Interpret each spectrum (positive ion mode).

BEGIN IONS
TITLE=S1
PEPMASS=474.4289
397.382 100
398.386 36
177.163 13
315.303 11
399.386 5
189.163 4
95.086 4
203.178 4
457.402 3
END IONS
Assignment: Likely formula C31H52O2 ([M+NH4]+, ion C31H56NO2+). This scan alone may not settle the call. tR 1147 s.
Peak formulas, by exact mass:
- m/z 397.382 C29H49+ (loss of C2H7NO2)
- m/z 315.303 C23H39+ (loss of C8H17NO2)
- m/z 189.163 C14H21+
- m/z 177.163 C13H21+

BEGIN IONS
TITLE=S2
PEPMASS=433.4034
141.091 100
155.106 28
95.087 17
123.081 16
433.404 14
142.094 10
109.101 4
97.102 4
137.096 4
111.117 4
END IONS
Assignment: Ion formula probably C29H53O2+. tR 1146 s.
Peak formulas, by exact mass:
- m/z 433.404 C29H53O2+ (precursor)
- m/z 155.106 C9H15O2+
- m/z 141.091 C8H13O2+
- m/z 137.096 C9H13O+
- m/z 123.081 C8H11O+
- m/z 109.101 C8H13+
- m/z 97.102 C7H13+
- m/z 95.087 C7H11+

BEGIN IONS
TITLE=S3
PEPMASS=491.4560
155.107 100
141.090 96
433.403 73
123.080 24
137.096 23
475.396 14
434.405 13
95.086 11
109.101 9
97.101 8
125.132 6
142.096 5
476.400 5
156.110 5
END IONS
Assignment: Ion formula probably C31H59N2O2+. This ion alone may not settle the call. tR 1145 s.
Peak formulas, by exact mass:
- m/z 433.403 C29H53O2+ (loss of C2H6N2)
- m/z 155.107 C9H15O2+
- m/z 141.090 C8H13O2+
- m/z 137.096 C9H13O+
- m/z 125.132 C9H17+
- m/z 123.080 C8H11O+
- m/z 109.101 C8H13+
- m/z 97.101 C7H13+
- m/z 95.086 C7H11+

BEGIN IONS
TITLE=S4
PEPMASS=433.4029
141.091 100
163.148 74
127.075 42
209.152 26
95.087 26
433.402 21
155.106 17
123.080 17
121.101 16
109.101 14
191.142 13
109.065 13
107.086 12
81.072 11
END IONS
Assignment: Ranked ion formulas (unconfirmed): C29H53O2+ (89% of fragment height). Assuming C29H53O2+: peaks explained: 209.152 C13H21O2+, 191.142 C13H19O+, 163.148 C12H19+, 155.106 C9H15O2+, 141.091 C8H13O2+, 127.075 C7H11O2+, 123.080 C8H11O+, 121.101 C9H13+, 109.101 C8H13+, 109.065 C7H9O+, 107.086 C8H11+, 95.087 C7H11+. tR 1149 s.

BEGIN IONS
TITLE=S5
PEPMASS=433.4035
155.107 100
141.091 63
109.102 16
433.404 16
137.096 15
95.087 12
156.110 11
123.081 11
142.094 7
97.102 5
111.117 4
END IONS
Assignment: Ion formula probably C29H53O2+. tR 1145 s.
Peak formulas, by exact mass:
- m/z 433.404 C29H53O2+ (precursor)
- m/z 155.107 C9H15O2+
- m/z 141.091 C8H13O2+
- m/z 137.096 C9H13O+
- m/z 123.081 C8H11O+
- m/z 111.117 C8H15+
- m/z 109.102 C8H13+
- m/z 97.102 C7H13+
- m/z 95.087 C7H11+

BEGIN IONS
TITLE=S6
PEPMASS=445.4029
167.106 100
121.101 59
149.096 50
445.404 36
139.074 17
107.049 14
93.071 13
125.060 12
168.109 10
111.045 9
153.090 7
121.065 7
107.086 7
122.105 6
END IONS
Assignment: Ranked ion formulas (unconfirmed): C30H53O2+ (85% of fragment height); C25H53N2O4+ (89% of fragment height). Assuming C30H53O2+: assigned ions: 167.106 C10H15O2+, 153.090 C9H13O2+, 149.096 C10H13O+, 139.074 C8H11O2+, 125.060 C7H9O2+, 121.101 C9H13+, 121.065 C8H9O+, 111.045 C6H7O2+, 107.086 C8H11+, 107.049 C7H7O+, 93.071 C7H9+. tR 1146 s.

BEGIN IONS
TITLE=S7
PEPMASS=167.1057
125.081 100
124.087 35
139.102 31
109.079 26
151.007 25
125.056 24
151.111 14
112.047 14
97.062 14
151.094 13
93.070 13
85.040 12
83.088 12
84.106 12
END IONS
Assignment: No confident match or formula. tR 1144 s.

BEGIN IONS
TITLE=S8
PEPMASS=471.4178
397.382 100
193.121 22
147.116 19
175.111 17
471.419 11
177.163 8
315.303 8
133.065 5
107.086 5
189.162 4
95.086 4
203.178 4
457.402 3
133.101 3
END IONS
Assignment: Ion formula probably C32H55O2+. tR 1151 s.
Structure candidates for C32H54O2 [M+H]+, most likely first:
- CCC(=O)OC1CCC2(C)C(=CCC3C2CCC2(C)C(C(C)CCC(CC)C(C)C)CCC32)C1, p=14%
- CCC(=O)OC1CCC2(C)C(=CCCC3C2CCC2(C)C3CCC2C(C)(C)CCCC(C)C)C1, p=5%
- not listed, p=81%
Peak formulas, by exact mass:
- m/z 471.419 C32H55O2+ (precursor)
- m/z 397.382 C29H49+ (loss of C3H6O2)
- m/z 315.303 C23H39+ (loss of C9H16O2)
- m/z 193.121 C12H17O2+
- m/z 189.162 C14H21+
- m/z 177.163 C13H21+
- m/z 175.111 C12H15O+
- m/z 147.116 C11H15+
- m/z 133.065 C9H9O+
- m/z 107.086 C8H11+

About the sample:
Organism or sample type: Euphorbia milii
Mass spectrometer: Maxis II q-TOF
Study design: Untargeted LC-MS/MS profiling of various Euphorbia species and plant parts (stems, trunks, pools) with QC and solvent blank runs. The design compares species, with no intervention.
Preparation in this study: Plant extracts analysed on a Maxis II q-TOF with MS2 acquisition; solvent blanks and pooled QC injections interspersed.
Material: stem
Data set: Various plant parts
